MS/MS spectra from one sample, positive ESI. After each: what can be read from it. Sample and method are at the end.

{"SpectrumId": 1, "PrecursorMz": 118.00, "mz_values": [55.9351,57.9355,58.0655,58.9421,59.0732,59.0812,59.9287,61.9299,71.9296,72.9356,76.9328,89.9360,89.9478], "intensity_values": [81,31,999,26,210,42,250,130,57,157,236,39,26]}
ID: Reads as inorganic or metal-containing ion. This scan alone may not settle the call. Confidence 0.78. tR 1058 s.

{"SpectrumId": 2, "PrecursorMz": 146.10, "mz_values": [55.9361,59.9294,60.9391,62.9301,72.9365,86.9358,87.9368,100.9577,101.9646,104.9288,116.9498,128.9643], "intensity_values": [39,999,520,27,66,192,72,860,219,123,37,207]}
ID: Reads as inorganic or metal-containing ion. Confidence 0.80. tR 1058 s.

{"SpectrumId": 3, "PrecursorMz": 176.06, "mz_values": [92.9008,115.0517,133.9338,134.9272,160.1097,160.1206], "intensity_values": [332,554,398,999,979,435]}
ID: Reads as inorganic or metal-containing ion. This scan alone may not settle the call. Confidence 0.78. tR 1057 s.

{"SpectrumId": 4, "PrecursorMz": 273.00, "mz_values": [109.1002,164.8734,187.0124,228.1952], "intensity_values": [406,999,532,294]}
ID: Reads as inorganic or metal-containing ion. This scan alone may not settle the call. Confidence 0.78. tR 1059 s.

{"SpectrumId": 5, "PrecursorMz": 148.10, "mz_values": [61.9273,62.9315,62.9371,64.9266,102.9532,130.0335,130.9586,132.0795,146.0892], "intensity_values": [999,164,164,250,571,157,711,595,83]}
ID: Reads as inorganic or metal-containing ion. Confidence 0.80. tR 1063 s.

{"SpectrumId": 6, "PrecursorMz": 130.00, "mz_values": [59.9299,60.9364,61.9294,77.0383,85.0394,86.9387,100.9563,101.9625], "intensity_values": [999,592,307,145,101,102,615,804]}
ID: Reads as inorganic or metal-containing ion. Confidence 0.80. tR 1061 s.

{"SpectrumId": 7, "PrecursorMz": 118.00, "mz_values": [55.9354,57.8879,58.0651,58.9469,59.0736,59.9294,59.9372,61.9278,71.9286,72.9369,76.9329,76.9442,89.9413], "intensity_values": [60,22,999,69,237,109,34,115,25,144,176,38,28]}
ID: Reads as inorganic or metal-containing ion. This scan alone may not settle the call. Confidence 0.78. tR 1061 s.

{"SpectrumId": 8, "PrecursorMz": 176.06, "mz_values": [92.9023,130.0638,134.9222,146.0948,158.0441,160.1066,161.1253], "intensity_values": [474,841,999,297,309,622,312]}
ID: Reads as inorganic or metal-containing ion. This scan alone may not settle the call. Confidence 0.78. tR 1060 s.

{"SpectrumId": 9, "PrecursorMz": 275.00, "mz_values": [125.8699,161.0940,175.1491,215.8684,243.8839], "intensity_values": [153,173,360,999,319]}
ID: Reads as inorganic or metal-containing ion. This scan alone may not settle the call. Confidence 0.78. tR 1062 s.

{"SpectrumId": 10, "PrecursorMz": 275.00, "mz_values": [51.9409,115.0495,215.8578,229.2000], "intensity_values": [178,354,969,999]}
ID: Reads as inorganic or metal-containing ion. This scan alone may not settle the call. Confidence 0.78. tR 1059 s.

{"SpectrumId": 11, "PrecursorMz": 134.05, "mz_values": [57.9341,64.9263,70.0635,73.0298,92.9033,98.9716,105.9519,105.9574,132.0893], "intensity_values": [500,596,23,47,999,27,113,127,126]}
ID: Reads as inorganic or metal-containing ion. Confidence 0.80. tR 1057 s.

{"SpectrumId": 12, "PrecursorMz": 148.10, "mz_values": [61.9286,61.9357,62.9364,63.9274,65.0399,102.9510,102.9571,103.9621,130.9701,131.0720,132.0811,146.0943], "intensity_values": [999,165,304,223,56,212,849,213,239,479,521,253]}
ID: Reads as inorganic or metal-containing ion. This scan alone may not settle the call. Confidence 0.78. tR 1060 s.

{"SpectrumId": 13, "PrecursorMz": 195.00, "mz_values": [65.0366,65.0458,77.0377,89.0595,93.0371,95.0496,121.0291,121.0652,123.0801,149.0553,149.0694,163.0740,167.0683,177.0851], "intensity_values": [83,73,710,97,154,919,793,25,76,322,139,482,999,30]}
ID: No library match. No confident formula. tR 1061 s.

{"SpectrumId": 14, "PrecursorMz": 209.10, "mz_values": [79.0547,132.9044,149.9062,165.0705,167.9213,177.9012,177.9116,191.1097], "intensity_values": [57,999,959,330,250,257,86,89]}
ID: Reads as inorganic or metal-containing ion. Confidence 0.80. tR 1061 s.

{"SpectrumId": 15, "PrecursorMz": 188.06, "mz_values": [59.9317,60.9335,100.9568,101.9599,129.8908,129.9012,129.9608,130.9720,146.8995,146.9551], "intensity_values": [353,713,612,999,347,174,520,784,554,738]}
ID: Reads as inorganic or metal-containing ion. Confidence 0.80. tR 1060 s.

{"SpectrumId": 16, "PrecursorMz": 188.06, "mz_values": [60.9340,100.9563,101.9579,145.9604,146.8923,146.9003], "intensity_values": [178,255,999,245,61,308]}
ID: Reads as inorganic or metal-containing ion. Confidence 0.80. tR 1062 s.

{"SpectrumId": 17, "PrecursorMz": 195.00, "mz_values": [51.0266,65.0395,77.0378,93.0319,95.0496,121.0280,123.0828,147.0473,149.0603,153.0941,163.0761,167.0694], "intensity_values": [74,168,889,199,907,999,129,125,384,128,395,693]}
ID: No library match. No confident formula. tR 1059 s.

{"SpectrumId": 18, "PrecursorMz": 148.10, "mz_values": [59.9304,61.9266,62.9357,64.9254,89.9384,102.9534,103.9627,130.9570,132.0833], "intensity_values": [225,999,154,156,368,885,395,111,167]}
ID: Reads as inorganic or metal-containing ion. Confidence 0.80. tR 1058 s.

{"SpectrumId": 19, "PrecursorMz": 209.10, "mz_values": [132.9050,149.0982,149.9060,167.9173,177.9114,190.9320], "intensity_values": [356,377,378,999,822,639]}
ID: Reads as inorganic or metal-containing ion. Confidence 0.80. tR 1059 s.

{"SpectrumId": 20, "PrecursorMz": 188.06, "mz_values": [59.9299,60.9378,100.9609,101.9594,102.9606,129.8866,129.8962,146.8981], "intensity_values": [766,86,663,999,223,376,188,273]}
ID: Reads as inorganic or metal-containing ion. Confidence 0.80. tR 1057 s.

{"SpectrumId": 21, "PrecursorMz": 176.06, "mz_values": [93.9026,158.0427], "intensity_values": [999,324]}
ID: Reads as inorganic or metal-containing ion. This scan alone may not settle the call. Confidence 0.78. tR 1062 s.

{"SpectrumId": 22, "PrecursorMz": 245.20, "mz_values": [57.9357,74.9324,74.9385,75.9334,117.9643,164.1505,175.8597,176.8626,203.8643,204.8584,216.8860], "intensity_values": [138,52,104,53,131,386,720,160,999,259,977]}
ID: Reads as inorganic or metal-containing ion. Confidence 0.80. tR 1062 s.

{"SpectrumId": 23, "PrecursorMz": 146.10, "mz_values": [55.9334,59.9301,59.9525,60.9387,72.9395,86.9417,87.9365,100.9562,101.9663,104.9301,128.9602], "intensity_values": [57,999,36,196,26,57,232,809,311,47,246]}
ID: Reads as inorganic or metal-containing ion. Confidence 0.80. tR 1060 s.

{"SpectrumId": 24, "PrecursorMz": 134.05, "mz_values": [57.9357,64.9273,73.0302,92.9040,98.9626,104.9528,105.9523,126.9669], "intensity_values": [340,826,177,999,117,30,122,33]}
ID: Reads as inorganic or metal-containing ion. Confidence 0.80. tR 1063 s.

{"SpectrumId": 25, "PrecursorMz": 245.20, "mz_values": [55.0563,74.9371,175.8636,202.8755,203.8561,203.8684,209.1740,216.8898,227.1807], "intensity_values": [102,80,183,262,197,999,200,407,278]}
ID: Reads as inorganic or metal-containing ion. Confidence 0.80. tR 1059 s.

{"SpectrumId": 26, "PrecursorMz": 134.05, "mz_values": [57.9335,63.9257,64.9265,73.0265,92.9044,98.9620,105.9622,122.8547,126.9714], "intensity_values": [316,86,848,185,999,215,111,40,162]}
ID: Reads as inorganic or metal-containing ion. Confidence 0.80. tR 1060 s.

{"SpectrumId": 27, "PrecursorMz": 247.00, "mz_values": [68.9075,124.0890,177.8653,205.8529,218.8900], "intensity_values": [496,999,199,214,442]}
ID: Reads as inorganic or metal-containing ion. This scan alone may not settle the call. Confidence 0.78. tR 1059 s.

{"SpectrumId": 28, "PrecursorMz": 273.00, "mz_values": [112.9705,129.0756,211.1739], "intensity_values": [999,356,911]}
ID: Reads as inorganic or metal-containing ion. This scan alone may not settle the call. Confidence 0.78. tR 1062 s.

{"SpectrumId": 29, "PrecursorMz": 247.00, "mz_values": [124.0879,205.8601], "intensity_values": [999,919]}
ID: Reads as inorganic or metal-containing ion. This scan alone may not settle the call. Confidence 0.78. tR 1062 s.

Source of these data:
Mass spectrometer: ABI Sciex 5600 TripleTOF
Run type: standard
Sample: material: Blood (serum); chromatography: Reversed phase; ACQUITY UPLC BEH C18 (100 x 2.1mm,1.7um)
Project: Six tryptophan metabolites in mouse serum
